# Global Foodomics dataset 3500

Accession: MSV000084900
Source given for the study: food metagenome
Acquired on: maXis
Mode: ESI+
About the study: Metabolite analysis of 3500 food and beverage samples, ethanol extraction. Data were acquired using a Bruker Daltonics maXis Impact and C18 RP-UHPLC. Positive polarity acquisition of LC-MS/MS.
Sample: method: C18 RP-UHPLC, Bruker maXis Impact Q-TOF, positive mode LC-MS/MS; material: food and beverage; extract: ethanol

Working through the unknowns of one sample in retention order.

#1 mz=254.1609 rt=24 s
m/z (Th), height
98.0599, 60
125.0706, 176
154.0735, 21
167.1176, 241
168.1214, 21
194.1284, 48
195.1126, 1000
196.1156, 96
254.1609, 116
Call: Tentatively Verpacamide A, NC(N)=NCCCC1NC(=O)C2CCCN2C1=O or a related isomer (C11H19N5O2, [M+H]+). Class: Carboxylic acids and derivatives. (p = 0.68).
Assigned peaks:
98.0599 = C5H8NO+
125.0706 = C6H9N2O+
167.1176 = C9H15N2O+ loss of C2H5N3O
194.1284 = C10H16N3O+ loss of CH4N2O
195.1126 = C10H15N2O2+ loss of CH5N3
254.1609 = C11H20N5O2+ precursor
Possible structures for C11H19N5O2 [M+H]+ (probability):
Verpacamide A, NC(N)=NCCCC1NC(=O)C2CCCN2C1=O: 0.68
none of these: 0.32

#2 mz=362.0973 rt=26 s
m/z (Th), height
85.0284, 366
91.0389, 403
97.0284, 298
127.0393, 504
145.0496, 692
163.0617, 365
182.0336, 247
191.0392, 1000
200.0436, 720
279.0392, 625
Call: Losses from the precursor: C6H10O5 to 200.0436, C6H12O6 to 182.0336. Low-mass fragments fit 127.0393 C6H7O3+, 97.0284 C5H5O2+, 91.0389 C3H7O3+, 85.0284 C4H5O2+. Tentative formulas, best first: C12H22NNaO8P+ (82% of fragment height).

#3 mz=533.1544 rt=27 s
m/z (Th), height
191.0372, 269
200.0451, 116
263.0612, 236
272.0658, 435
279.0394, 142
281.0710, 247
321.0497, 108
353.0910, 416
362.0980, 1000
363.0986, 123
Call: Losses from the precursor: C6H12O6 to 353.0910. Tentative formulas, best first: C20H29N4O11S+ (98% of fragment height).

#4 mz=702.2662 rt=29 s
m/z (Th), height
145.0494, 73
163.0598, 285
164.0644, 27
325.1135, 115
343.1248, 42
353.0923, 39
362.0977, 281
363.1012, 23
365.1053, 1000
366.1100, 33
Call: Tentative formulas, best first: C40H41NNaO9+ (96% of fragment height).

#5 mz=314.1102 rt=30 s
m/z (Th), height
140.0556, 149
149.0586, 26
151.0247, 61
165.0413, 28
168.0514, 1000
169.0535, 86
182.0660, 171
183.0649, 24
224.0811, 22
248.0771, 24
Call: Tentatively COC1C(O)C(CO)OC1n1c(=O)[nH]c2c(=O)[nH]c(N)nc21 or a related isomer (C11H15N5O6, [M+H]+). (p = 0.51).
Assigned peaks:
151.0247 = C5H3N4O2+
168.0514 = C5H6N5O2+
Possible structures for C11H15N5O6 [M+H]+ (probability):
CC1(O)C(O)C(CO)OC1n1c(=O)[nH]c2c(=O)[nH]c(N)nc21: 0.11
COC1C(O)C(CO)OC1n1c(=O)[nH]c2c(=O)[nH]c(N)nc21: 0.04
COCC1OC(n2c(=O)[nH]c3c(=O)[nH]c(N)nc32)C(O)C1O: 0.04
none of these: 0.81

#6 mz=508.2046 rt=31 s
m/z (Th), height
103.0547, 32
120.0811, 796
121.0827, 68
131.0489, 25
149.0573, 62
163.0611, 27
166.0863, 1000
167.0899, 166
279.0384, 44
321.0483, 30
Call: Low-mass fragments fit 166.0863 C9H12NO2+, 120.0811 C8H10N+. Often a marker: 120.0811 (phenylalanine immonium); isomers are possible.

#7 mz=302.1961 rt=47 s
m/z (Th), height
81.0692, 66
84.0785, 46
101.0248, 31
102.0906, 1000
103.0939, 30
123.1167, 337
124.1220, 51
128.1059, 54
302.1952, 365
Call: [M+H]+ of C15H27NO5; best candidate, uncertain: CC1(C)CC(OC(=O)CCC(=O)O)CC(C)(C)N1CCO. (p = 0.66).
Assigned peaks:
81.0692 = C6H9+
102.0906 = C5H12NO+
123.1167 = C9H15+
128.1059 = C7H14NO+
302.1952 = C15H28NO5+ precursor
Possible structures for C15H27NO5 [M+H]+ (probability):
CC1(C)CC(OC(=O)CCC(=O)O)CC(C)(C)N1CCO: 0.66
CC1(C)CC(O)CC(C)(C)N1CCOC(=O)CCC(=O)O: 0.05
CCON1C(C)(C)CC(OC(=O)CCC(=O)O)CC1(C)C: 0.04
CC(O)N1C(C)(C)CC(OC(=O)CCC(=O)O)CC1(C)C: 0.03
none of these: 0.22

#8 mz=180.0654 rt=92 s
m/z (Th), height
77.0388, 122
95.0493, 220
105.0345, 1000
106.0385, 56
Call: The ion is C9H10NO3+. This scan alone may not settle the call.

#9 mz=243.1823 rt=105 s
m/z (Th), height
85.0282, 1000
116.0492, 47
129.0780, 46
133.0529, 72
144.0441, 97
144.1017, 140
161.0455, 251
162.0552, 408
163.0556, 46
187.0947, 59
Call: Low-mass fragments fit 144.1017 C7H14NO2+.

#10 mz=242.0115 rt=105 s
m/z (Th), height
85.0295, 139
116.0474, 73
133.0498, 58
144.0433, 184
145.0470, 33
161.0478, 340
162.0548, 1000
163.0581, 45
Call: Ion formula probably C9H8NO5S+. The call may need more than this one scan. (p = 0.72).
Assigned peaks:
144.0433 = C9H6NO+ loss of H2O4S
162.0548 = C9H8NO2+ loss of SO3

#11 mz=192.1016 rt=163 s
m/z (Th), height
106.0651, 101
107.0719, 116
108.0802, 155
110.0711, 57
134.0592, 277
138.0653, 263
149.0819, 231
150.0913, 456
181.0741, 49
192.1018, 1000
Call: The ion is C11H14NO2+. This scan alone may not settle the call. (p = 0.98).
Assigned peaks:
106.0651 = C7H8N+ loss of C4H6O2
107.0719 = C7H9N+•
108.0802 = C7H10N+ loss of C4H4O2
134.0592 = C8H8NO+ loss of C3H6O
150.0913 = C9H12NO+ loss of C2H2O
192.1018 = C11H14NO2+ precursor

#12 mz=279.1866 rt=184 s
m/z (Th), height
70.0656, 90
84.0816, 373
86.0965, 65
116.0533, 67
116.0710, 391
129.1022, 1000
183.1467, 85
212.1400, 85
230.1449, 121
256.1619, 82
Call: Low-mass fragments fit 129.1022 C6H13N2O+, 116.0710 C5H10NO2+, 86.0965 C5H12N+, 70.0656 C4H8N+.

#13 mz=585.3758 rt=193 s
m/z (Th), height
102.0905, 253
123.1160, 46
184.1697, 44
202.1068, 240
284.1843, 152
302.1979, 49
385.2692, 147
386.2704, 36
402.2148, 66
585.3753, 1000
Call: Ion C30H53N2O9+, likely [M+H]+ of C30H52N2O9; structure open. (p = 0.72).
Assigned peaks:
102.0905 = C5H12NO+
123.1160 = C9H15+
184.1697 = C11H22NO+
202.1068 = C9H16NO4+
284.1843 = C15H26NO4+
302.1979 = C18H26N2O2+•
385.2692 = C20H37N2O5+
585.3753 = C30H53N2O9+ precursor

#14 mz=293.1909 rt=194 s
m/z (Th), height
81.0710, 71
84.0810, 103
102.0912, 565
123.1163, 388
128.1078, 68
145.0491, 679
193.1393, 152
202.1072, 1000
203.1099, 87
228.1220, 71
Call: Low-mass fragments fit 123.1163 C9H15+, 102.0912 C5H12NO+, 84.0810 C5H10N+.

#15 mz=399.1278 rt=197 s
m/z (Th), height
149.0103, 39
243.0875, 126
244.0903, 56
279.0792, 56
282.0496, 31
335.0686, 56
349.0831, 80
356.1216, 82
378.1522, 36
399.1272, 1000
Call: [M+Na]+ of C17H20N4O6; best candidate, uncertain: Riboflavin, Cc1cc2nc3c(=O)[nH]c(=O)nc-3n(CC(O)C(O)C(O)CO)c2cc1C. (p = 0.55).
Assigned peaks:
282.0496 = C14H8N3O4+
356.1216 = C16H19N3NaO5+ loss of HNCO
399.1272 = C17H20N4NaO6+ precursor
Possible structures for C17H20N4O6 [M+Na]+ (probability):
Riboflavin, Cc1cc2nc3c(=O)[nH]c(=O)nc-3n(CC(O)C(O)C(O)CO)c2cc1C: 0.55
none of these: 0.45

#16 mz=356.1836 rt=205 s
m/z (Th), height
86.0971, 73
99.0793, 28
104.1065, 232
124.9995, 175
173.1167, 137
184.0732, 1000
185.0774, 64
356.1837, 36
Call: Probably LPC 6:0, C14H30NO7P, as [M+H]+. (p = 0.75).
Assigned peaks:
86.0971 = C5H12N+
104.1065 = C5H14NO+
124.9995 = C2H6O4P+
173.1167 = C9H17O3+
184.0732 = C5H15NO4P+
356.1837 = C14H31NO7P+ precursor

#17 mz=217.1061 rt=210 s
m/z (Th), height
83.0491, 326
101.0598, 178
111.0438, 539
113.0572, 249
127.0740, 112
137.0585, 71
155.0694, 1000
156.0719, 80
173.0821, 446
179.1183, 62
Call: [M+H]+ of C10H16O5; best candidate, uncertain: Lactone G (AA-DEG), O=C1CCCCC(=O)OCCOCCO1. (p = 0.61).
Assigned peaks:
83.0491 = C5H7O+
101.0598 = C5H9O2+
111.0438 = C6H7O2+
127.0740 = C7H11O2+ loss of C3H6O3
137.0585 = C8H9O2+ loss of C2H8O3
155.0694 = C8H11O3+ loss of C2H6O2
Possible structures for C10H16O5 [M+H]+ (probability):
Lactone G (AA-DEG), O=C1CCCCC(=O)OCCOCCO1: 0.61
none of these: 0.39

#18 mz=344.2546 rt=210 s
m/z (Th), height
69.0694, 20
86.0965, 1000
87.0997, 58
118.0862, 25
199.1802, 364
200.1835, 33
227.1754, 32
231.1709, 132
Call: Tentatively Leu-Ile-Val, CCC(C)C(NC(=O)C(N)CC(C)C)C(=O)NC(C(=O)O)C(C)C or a related isomer (C17H33N3O4, [M+H]+). (p = 0.52).
Assigned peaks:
86.0965 = C5H12N+
199.1802 = C11H23N2O+
Possible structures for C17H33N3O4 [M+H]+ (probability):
Ile-Ile-Val, CCC(C)C(N)C(=O)NC(C(=O)NC(C(=O)O)C(C)C)C(C)CC: 0.18
Leu-Ile-Val, CCC(C)C(NC(=O)C(N)CC(C)C)C(=O)NC(C(=O)O)C(C)C: 0.07
Ile-Leu-Val, CCC(C)C(N)C(=O)NC(CC(C)C)C(=O)NC(C(=O)O)C(C)C: 0.07
Leu-Leu-Val, CC(C)CC(N)C(=O)NC(CC(C)C)C(=O)NC(C(=O)O)C(C)C: 0.05
none of these: 0.63

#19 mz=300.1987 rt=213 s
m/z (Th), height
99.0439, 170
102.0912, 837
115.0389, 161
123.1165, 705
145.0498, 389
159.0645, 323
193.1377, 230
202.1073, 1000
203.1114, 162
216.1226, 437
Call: Likely magnesium adduct ion: MgC12H31NO4Na+. (p = 0.56)

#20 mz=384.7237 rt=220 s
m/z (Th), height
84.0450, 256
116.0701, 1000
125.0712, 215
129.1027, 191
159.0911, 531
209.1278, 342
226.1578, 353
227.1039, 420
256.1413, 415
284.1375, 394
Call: Low-mass fragments fit 159.0911 C10H11N2+, 129.1027 C6H13N2O+, 125.0712 C6H9N2O+, 116.0701 C5H10NO2+. Often a marker: 159.0911 (tryptophan immonium); isomers are possible.

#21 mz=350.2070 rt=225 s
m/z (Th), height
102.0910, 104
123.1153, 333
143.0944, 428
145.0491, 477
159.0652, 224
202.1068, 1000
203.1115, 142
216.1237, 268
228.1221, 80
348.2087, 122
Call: Ion C18H28N3O4+, likely [M+H]+ of C18H27N3O4; structure open. This scan alone may not settle the call. (p = 0.75).
Assigned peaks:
102.0910 = C5H12NO+
145.0491 = C6H9O4+
159.0652 = C7H11O4+
202.1068 = C9H16NO4+
228.1221 = C11H18NO4+

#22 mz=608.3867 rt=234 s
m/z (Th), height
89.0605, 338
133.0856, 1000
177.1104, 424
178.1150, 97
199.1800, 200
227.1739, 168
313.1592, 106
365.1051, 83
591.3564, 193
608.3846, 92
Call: [M+NH4]+ of C26H54O14, probably HO-PEG13-OH, OCCOCCOCCOCCOCCOCCOCCOCCOCCOCCOCCOCCOCCO. Class: Organooxygen compounds. This scan alone may not settle the call. (p = 0.77).
Assigned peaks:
133.0856 = C6H13O3+ (*CCOCCOCCO)
313.1592 = C23H21O+
591.3564 = C26H55O14+ loss of NH3
608.3846 = C26H58NO14+ precursor
Possible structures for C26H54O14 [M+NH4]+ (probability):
HO-PEG13-OH, OCCOCCOCCOCCOCCOCCOCCOCCOCCOCCOCCOCCOCCO: 0.77
none of these: 0.23

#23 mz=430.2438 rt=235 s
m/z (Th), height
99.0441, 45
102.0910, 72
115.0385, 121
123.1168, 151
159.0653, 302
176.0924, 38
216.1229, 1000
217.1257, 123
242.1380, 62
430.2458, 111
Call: [M+H]+ of C21H35NO8, probably COC(=O)CCC(=O)OCCN1C(C)(C)CC(OC(=O)CCC(=O)OC)CC1(C)C. (p = 0.78).
Assigned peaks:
99.0441 = C5H7O2+
102.0910 = C5H12NO+
115.0385 = C5H7O3+ (*C(=O)CCC(=O)OC)
123.1168 = C9H15+
159.0653 = C7H11O4+ (*CCOC(=O)CCC(=O)OC)
216.1229 = C10H18NO4+
242.1380 = C12H20NO4+
430.2458 = C21H36NO8+ precursor
Possible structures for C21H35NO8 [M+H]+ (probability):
COC(=O)CCC(=O)OCCN1C(C)(C)CC(OC(=O)CCC(=O)OC)CC1(C)C: 0.78
none of these: 0.22

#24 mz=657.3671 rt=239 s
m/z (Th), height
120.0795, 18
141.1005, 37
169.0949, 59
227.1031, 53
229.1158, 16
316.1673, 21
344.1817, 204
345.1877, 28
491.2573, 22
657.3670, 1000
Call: [M+Na]+ of C28H58O15, probably HO-PEG14-OH, OCCOCCOCCOCCOCCOCCOCCOCCOCCOCCOCCOCCOCCOCCO. Another ion of the same compound would help confirm this. (p = 0.80).
Assigned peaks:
316.1673 = C19H24O4+•
344.1817 = C17H28O7+•
657.3670 = C28H58NaO15+ precursor

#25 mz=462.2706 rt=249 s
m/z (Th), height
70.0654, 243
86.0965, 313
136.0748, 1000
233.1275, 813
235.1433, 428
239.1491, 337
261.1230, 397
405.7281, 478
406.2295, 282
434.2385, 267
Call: Losses from the precursor: C2H4 to 434.2385. Low-mass fragments fit 86.0965 C5H12N+, 70.0654 C4H8N+. Often a marker: 86.0965 (leucine or isoleucine immonium), 70.0654 (proline immonium); isomers are possible.

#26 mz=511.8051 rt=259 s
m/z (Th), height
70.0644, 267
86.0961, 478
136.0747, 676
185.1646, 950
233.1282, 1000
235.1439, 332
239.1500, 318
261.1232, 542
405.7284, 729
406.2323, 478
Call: Low-mass fragments fit 86.0961 C5H12N+, 70.0644 C4H8N+. Often a marker: 86.0961 (leucine or isoleucine immonium), 70.0644 (proline immonium); isomers are possible.

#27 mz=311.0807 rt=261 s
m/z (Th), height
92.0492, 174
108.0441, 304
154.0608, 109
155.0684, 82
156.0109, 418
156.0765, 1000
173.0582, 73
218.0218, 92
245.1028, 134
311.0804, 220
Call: [M+H]+ of C12H14N4O4S, probably Sulfadimethoxine, COc1cc(NS(=O)(=O)c2ccc(N)cc2)nc(OC)n1. (p = 0.79).
Assigned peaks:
92.0492 = C6H6N+ (*c1ccc(N)cc1)
108.0441 = C6H6NO+
154.0608 = C6H8N3O2+ (*Nc1cc(OC)nc(OC)n1)
156.0109 = C6H6NO2S+ (*S(=O)(=O)c1ccc(N)cc1)
156.0765 = C6H10N3O2+ (*Nc1cc(OC)nc(OC)n1)
218.0218 = C6H8N3O4S+ (*S(=O)(=O)Nc1cc(OC)nc(OC)n1)
245.1028 = C12H13N4O2+ loss of H2O2S
311.0804 = C12H15N4O4S+ precursor
Possible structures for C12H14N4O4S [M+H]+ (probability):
Sulfadimethoxine, COc1cc(NS(=O)(=O)c2ccc(N)cc2)nc(OC)n1: 0.79
sulphamoprine, COc1cc(OC)nc(NS(=O)(=O)c2ccc(N)cc2)n1: 0.09
Sulfadoxine, COc1ncnc(NS(=O)(=O)c2ccc(N)cc2)c1OC: 0.05
none of these: 0.07

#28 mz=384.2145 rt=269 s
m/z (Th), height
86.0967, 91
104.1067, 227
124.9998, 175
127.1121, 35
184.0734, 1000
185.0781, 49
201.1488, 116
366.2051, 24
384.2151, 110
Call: Tentatively the lipid LPC 8:0 (C16H34NO7P, [M+H]+). (p = 0.61).
Assigned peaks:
86.0967 = C5H12N+
104.1067 = C5H14NO+
124.9998 = C2H6O4P+
184.0734 = C5H15NO4P+
201.1488 = C11H21O3+
384.2151 = C16H35NO7P+ precursor

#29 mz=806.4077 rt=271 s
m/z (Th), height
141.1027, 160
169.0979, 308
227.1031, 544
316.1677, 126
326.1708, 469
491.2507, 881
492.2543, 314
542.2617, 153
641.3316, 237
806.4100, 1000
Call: [M+H]+ of C41H55N7O10; probably CC(N)C(=O)N1CCCC1C(=O)NC(Cc1ccccc1)C(=O)N1CCCC1C(=O)NC(CCC(=O)O)C(=O)NC(C(=O)NC(Cc1ccccc1)C(=O)O)C(C)C or a near isomer. (p = 0.74).
Assigned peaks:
141.1027 = C7H13N2O+
316.1677 = C22H22NO+
806.4100 = C41H56N7O10+ precursor
Possible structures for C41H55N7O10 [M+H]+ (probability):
CC(N)C(=O)N1CCCC1C(=O)NC(Cc1ccccc1)C(=O)N1CCCC1C(=O)NC(CCC(=O)O)C(=O)NC(C(=O)NC(Cc1ccccc1)C(=O)O)C(C)C: 0.74
none of these: 0.26

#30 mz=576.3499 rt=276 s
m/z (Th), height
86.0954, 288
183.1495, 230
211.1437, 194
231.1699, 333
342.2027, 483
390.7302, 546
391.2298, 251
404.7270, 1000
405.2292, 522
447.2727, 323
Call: Low-mass fragments fit 86.0954 C5H12N+. Often a marker: 86.0954 (leucine or isoleucine immonium); isomers are possible.

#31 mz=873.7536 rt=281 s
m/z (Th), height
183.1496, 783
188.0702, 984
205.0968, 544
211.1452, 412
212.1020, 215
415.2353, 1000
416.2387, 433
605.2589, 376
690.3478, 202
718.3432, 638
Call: No annotation.

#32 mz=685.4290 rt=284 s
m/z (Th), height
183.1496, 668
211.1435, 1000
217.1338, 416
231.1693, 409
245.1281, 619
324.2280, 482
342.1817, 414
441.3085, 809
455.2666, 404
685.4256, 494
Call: Tentatively CCC(C)C(NC(=O)C(NC(=O)C1CCCN1C(=O)C(Cc1ccccc1)NC(=O)C1CCCN1)C(C)CC)C(=O)NC(C(=O)O)C(C)C or a related isomer (C36H56N6O7, [M+H]+). (p = 0.52).
Assigned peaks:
183.1496 = C10H19N2O+
211.1435 = C11H19N2O2+
217.1338 = C13H17N2O+
231.1693 = C11H23N2O3+
245.1281 = C14H17N2O2+
324.2280 = C17H30N3O3+
455.2666 = C27H37NO5+•
685.4256 = C36H57N6O7+ precursor
Possible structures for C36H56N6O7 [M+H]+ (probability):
CCC(C)C(NC(=O)C(NC(=O)C1CCCN1C(=O)C(Cc1ccccc1)NC(=O)C1CCCN1)C(C)CC)C(=O)NC(C(=O)O)C(C)C: 0.16
none of these: 0.84

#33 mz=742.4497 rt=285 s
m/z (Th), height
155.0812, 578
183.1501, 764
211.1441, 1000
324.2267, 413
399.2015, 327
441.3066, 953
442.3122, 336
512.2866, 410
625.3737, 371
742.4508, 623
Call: Tentatively CCC(C)C(NC(=O)C(NC(=O)C1CCCN1C(=O)C(Cc1ccccc1)NC(=O)C1CCCN1C(=O)CN)C(C)CC)C(=O)NC(C(=O)O)C(C)C or a related isomer (C38H59N7O8, [M+H]+). (p = 0.52).
Assigned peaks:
155.0812 = C7H11N2O2+
211.1441 = C11H19N2O2+
324.2267 = C17H30N3O3+
441.3066 = C22H41N4O5+
512.2866 = C27H38N5O5+
742.4508 = C38H60N7O8+ precursor
Possible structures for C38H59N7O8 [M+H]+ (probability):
CCC(C)C(NC(=O)C(NC(=O)C1CCCN1C(=O)C(Cc1ccccc1)NC(=O)C1CCCN1C(=O)CN)C(C)CC)C(=O)NC(C(=O)O)C(C)C: 0.42
CCC(C)C(NC(=O)C1CCCN1C(=O)C(Cc1ccccc1)NC(=O)C1CCCN1C(=O)CN)C(=O)NC(CC(C)C)C(=O)NC(C(=O)O)C(C)C: 0.12
none of these: 0.46

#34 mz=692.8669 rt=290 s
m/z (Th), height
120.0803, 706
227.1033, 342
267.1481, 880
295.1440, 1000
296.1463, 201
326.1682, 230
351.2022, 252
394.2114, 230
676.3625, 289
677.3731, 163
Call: Low-mass fragments fit 120.0803 C8H10N+. Often a marker: 120.0803 (phenylalanine immonium); isomers are possible.
